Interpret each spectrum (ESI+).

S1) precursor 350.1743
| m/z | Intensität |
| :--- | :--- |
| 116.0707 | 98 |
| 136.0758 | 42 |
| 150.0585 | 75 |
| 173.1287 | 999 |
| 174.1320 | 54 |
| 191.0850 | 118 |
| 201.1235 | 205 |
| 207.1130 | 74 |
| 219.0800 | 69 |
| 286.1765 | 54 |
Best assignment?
Ion formula probably C14H28N3O5S+. Class: Carboxylic acids and derivatives. (p = 0.87). It comes off at 0.9 min.
Peaks:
m/z 116.0707 C5H10NO2+
m/z 136.0758 C8H10NO+
m/z 150.0585 C5H12NO2S+
m/z 173.1287 C8H17N2O2+
m/z 191.0850 C7H15N2O2S+
m/z 201.1235 C9H17N2O3+
m/z 207.1130 C11H15N2O2+
m/z 219.0800 C8H15N2O3S+
m/z 286.1765 C13H24N3O4+ (CH4OS lost)

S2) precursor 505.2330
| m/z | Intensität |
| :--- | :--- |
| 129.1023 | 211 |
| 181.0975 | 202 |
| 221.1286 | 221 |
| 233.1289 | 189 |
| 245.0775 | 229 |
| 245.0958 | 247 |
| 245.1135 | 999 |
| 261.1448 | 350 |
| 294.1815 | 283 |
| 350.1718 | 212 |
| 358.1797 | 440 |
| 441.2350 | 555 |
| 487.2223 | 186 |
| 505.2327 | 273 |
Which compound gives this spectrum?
C21H37N4O8S+; most likely C21H36N4O8S as [M+H]+. No structure assigned. Class: Polypeptides. A better scan would help confirm this. (p = 0.88). It comes off at 0.9 min.
Peaks:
m/z 181.0975 C9H13N2O2+
m/z 221.1286 C12H17N2O2+
m/z 233.1289 C13H17N2O2+
m/z 245.0775 C9H13N2O6+
m/z 245.1135 C10H17N2O5+
m/z 261.1448 C11H21N2O5+
m/z 294.1815 C15H24N3O3+
m/z 350.1718 C17H24N3O5+
m/z 358.1797 C16H28N3O4S+
m/z 441.2350 C20H33N4O7+ (CH4OS lost)
m/z 487.2223 C21H35N4O7S+ (H2O lost)
m/z 505.2327 C21H37N4O8S+ (precursor)

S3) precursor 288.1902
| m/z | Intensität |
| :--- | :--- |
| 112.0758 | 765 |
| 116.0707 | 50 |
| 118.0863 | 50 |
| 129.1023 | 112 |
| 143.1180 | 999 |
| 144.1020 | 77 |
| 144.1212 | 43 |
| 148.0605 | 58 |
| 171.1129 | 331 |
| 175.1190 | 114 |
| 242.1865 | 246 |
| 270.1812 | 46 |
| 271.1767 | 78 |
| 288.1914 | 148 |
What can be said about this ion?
C13H26N3O4+; most likely C13H25N3O4 as [M+H]+. No structure assigned. (p = 0.73). It comes off at 0.9 min.
Peaks:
m/z 112.0758 C6H10NO+
m/z 116.0707 C5H10NO2+
m/z 118.0863 C5H12NO2+
m/z 143.1180 C7H15N2O+
m/z 144.1020 C7H14NO2+
m/z 148.0605 C5H10NO4+
m/z 171.1129 C8H15N2O2+
m/z 242.1865 C12H24N3O2+ (CH2O2 lost)
m/z 270.1812 C13H24N3O3+ (H2O lost)
m/z 288.1914 C13H26N3O4+ (precursor)

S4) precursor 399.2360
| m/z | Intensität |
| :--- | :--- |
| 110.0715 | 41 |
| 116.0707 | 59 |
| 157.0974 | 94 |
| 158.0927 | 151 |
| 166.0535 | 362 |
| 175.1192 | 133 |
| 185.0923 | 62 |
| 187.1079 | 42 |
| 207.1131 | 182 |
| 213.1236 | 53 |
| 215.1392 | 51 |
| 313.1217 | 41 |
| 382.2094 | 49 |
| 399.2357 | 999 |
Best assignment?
C17H31N6O5+; most likely C17H30N6O5 as [M+H]+. No structure assigned. A better scan would help confirm this. (p = 0.86). It comes off at 0.9 min.
Peaks:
m/z 110.0715 C5H8N3+
m/z 116.0707 C5H10NO2+
m/z 157.0974 C7H13N2O2+
m/z 158.0927 C6H12N3O2+
m/z 166.0535 C11H6N2+•
m/z 175.1192 C6H15N4O2+
m/z 185.0923 C8H13N2O3+
m/z 187.1079 C8H15N2O3+
m/z 207.1131 C11H15N2O2+
m/z 213.1236 C10H17N2O3+
m/z 215.1392 C10H19N2O3+
m/z 382.2094 C17H28N5O5+ (NH3 lost)
m/z 399.2357 C17H31N6O5+ (precursor)

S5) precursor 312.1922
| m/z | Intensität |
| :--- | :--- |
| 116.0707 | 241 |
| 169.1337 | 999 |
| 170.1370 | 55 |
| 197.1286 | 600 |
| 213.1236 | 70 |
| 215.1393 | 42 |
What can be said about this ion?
Tentatively Pro-Val-Pro, CC(C)C(NC(=O)C1CCCN1)C(=O)N1CCCC1C(=O)O or a related isomer (C15H25N3O4, [M+H]+). Class: Carboxylic acids and derivatives. (p = 0.52). It comes off at 0.9 min.
Peaks:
m/z 116.0707 C5H10NO2+
m/z 169.1337 C9H17N2O+
m/z 197.1286 C10H17N2O2+
m/z 213.1236 C10H17N2O3+ (C5H9NO lost)
m/z 215.1393 C10H19N2O3+ (C5H7NO lost)
Structure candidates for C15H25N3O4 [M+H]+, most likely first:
Pro-Val-Pro, CC(C)C(NC(=O)C1CCCN1)C(=O)N1CCCC1C(=O)O: 0.42
Val-pro-pro, CC(C)C(N)C(=O)N1CCCC1C(=O)N1CCCC1C(=O)O: 0.11
other: 0.47

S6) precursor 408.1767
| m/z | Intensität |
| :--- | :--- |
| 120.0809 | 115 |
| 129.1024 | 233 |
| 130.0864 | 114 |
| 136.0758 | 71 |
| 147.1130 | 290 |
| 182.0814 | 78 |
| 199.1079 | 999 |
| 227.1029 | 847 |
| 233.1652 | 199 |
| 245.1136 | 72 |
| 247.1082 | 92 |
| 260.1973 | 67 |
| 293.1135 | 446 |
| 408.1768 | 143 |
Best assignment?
Tentatively Pro-Glu-Tyr, O=C(O)CCC(NC(=O)C1CCCN1)C(=O)NC(Cc1ccc(O)cc1)C(=O)O or a related isomer (C19H25N3O7, [M+H]+). (p = 0.52). It comes off at 0.9 min.
Peaks:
m/z 130.0864 C6H12NO2+
m/z 136.0758 C8H10NO+
m/z 147.1130 C6H15N2O2+
m/z 182.0814 C9H12NO3+
m/z 199.1079 C9H15N2O3+
m/z 227.1029 C10H15N2O4+
m/z 233.1652 C14H21N2O+
m/z 245.1136 C10H17N2O5+
m/z 247.1082 C13H15N2O3+
m/z 293.1135 C14H17N2O5+
m/z 408.1768 C19H26N3O7+ (precursor)
Structure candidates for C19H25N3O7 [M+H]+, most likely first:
Pro-Glu-Tyr, O=C(O)CCC(NC(=O)C1CCCN1)C(=O)NC(Cc1ccc(O)cc1)C(=O)O: 0.27
other: 0.73

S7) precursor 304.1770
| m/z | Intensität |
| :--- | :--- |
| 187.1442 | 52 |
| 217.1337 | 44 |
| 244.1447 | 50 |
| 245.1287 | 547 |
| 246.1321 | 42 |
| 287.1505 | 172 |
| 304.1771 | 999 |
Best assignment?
Tentatively N=C(N)NCCCC1NC(=O)C(Cc2ccccc2)NC1=O or a related isomer (C15H21N5O2, [M+H]+). Class: Carboxylic acids and derivatives. (p = 0.65). It comes off at 0.9 min.
Peaks:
m/z 187.1442 C9H19N2O2+
m/z 217.1337 C13H17N2O+ (C2H5N3O lost)
m/z 244.1447 C14H18N3O+ (CH4N2O lost)
m/z 245.1287 C14H17N2O2+ (CH5N3 lost)
m/z 287.1505 C15H19N4O2+ (NH3 lost)
m/z 304.1771 C15H22N5O2+ (precursor)
Structure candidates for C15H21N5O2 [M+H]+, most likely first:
N=C(N)NCCCC1NC(=O)C(Cc2ccccc2)NC1=O: 0.65
other: 0.35

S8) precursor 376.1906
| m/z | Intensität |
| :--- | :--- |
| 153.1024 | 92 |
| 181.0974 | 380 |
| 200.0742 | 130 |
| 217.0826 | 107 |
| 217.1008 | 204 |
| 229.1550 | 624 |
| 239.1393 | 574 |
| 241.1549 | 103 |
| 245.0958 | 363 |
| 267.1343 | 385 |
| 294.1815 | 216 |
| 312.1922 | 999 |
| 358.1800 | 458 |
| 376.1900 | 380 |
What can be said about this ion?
C16H30N3O5S+; most likely C16H29N3O5S as [M+H]+. No structure assigned. (p = 0.88). It comes off at 0.9 min.
Peaks:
m/z 153.1024 C8H13N2O+
m/z 181.0974 C9H13N2O2+
m/z 200.0742 C9H14NO2S+
m/z 217.0826 C8H13N2O5+
m/z 217.1008 C9H17N2O2S+
m/z 229.1550 C11H21N2O3+
m/z 239.1393 C12H19N2O3+
m/z 241.1549 C12H21N2O3+
m/z 245.0958 C10H17N2O3S+
m/z 267.1343 C13H19N2O4+
m/z 294.1815 C15H24N3O3+ (CH6O2S lost)
m/z 312.1922 C15H26N3O4+ (CH4OS lost)
m/z 358.1800 C16H28N3O4S+ (H2O lost)
m/z 376.1900 C16H30N3O5S+ (precursor)

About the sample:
Source: Mycobacterium sp. OK887
Acquired on: Q Exactive
Sample metadata: method: C18 reverse phase, positive mode, Q Exactive; material: culture supernatant; medium: R2A; extract: methanol-water (1:1); strain: Mycobacterium sp. OK887
Data set: Populus trees 153 microbial isolates
